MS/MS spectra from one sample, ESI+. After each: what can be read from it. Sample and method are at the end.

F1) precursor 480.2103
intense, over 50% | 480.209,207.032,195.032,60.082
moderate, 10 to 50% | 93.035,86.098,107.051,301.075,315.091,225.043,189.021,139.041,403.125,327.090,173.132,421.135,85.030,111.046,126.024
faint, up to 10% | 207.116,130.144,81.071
Precursor loses C3H9N to 421.135. Small ions: 173.132 C13H17+, 60.082 C3H10N+. RT 4.8 min.

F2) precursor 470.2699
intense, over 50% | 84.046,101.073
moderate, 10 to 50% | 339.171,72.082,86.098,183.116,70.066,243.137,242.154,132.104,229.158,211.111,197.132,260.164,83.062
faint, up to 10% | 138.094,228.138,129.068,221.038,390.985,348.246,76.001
Small ions: 83.062 C4H7N2+, 72.082 C4H10N+, 70.066 C4H8N+. RT 4.4 min.

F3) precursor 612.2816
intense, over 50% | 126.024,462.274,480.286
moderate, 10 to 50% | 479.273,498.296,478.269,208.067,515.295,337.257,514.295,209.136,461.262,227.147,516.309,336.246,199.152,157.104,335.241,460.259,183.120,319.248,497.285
No annotation. RT 5.0 min.

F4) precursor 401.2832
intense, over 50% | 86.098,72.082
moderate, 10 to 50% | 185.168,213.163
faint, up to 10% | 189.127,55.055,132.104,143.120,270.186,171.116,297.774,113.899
Small ions: 72.082 C4H10N+, 55.055 C4H7+. RT 4.3 min.

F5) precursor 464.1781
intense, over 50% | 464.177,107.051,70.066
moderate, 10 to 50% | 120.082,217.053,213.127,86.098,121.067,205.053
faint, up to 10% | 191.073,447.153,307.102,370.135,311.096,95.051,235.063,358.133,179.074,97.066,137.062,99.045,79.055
Small ions: 99.045 C5H7O2+, 97.066 C6H9O+, 79.055 C6H7+, 70.066 C4H8N+. RT 4.8 min.

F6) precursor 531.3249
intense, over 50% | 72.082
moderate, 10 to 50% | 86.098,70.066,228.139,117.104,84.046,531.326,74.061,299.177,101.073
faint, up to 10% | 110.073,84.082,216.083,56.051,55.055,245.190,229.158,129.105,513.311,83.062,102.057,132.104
Small ions: 83.062 C4H7N2+, 74.061 C3H8NO+, 72.082 C4H10N+, 70.066 C4H8N+, 56.051 C3H6N+, 55.055 C4H7+. RT 3.8 min.

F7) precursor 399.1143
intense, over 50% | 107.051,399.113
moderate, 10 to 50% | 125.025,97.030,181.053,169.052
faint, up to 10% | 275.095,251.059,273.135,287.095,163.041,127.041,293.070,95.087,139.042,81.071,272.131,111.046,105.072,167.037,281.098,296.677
Reads as metal adduct ion. RT 5.3 min.

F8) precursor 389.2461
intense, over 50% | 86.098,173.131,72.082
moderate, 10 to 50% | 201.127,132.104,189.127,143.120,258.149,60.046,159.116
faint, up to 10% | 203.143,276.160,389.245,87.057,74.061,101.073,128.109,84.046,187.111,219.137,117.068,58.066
Small ions: 87.057 C3H7N2O+, 74.061 C3H8NO+, 72.082 C4H10N+, 60.046 C2H6NO+. RT 3.9 min.

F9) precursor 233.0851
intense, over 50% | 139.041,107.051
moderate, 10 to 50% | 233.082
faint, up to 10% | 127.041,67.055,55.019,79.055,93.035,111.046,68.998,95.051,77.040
Tentative formulas, best first: C11H13N4S+ (score 0.20, explains 65%). Small ions: 67.055 C5H7+. RT 4.7 min.

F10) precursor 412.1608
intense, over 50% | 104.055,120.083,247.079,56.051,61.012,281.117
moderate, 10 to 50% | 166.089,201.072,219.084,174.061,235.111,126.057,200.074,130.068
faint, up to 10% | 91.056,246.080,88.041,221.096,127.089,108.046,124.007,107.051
Small ions: 88.041 C3H6NO2+, 56.051 C3H6N+. RT 4.0 min.

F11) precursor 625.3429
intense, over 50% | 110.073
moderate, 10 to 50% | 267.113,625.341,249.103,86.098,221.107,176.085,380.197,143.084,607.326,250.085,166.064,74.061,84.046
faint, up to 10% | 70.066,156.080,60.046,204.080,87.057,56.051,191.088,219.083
Small ions: 87.057 C3H7N2O+, 84.046 C4H6NO+, 74.061 C3H8NO+, 70.066 C4H8N+, 60.046 C2H6NO+, 56.051 C3H6N+. RT 3.8 min.

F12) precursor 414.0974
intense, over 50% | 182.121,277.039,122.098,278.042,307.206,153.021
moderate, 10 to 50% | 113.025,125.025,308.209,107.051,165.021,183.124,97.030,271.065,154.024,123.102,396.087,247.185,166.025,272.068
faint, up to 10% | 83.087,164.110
Precursor loses H2O to 396.087. RT 4.5 min.

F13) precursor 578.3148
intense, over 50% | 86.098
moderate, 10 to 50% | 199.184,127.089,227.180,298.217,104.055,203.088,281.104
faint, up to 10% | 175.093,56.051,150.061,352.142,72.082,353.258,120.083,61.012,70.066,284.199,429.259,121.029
Small ions: 72.082 C4H10N+, 56.051 C3H6N+. RT 4.6 min.

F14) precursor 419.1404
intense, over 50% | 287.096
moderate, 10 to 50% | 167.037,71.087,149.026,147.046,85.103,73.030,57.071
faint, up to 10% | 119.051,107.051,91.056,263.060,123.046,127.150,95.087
Precursor loses C5H8O4 to 287.096. Small ions: 71.087 C5H11+, 57.071 C4H9+. RT 4.8 min.

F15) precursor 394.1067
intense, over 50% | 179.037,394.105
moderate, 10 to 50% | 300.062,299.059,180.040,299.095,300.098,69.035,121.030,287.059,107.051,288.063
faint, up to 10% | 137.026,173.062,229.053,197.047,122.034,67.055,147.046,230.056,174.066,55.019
Tentative formulas, best first: C17H20N3O6S+ (score 0.65, explains 97%). If right, neutral C17H19N3O6S, [M+H]+. If C17H20N3O6S+: peaks explained: 300.098 C15H14N3O4+, 300.062 C14H10N3O5+, 299.095 C14H19O5S+, 299.059 C13H15O6S+, 287.059 C12H15O6S+, 229.053 C10H13O4S+, 197.047 C6H13O5S+, 179.037 C6H11O4S+, 173.062 C8H13O2S+, 69.035 C4H5O+. RT 5.7 min.

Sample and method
Source: Mus musculus
Acquired on: Q Exactive
Title: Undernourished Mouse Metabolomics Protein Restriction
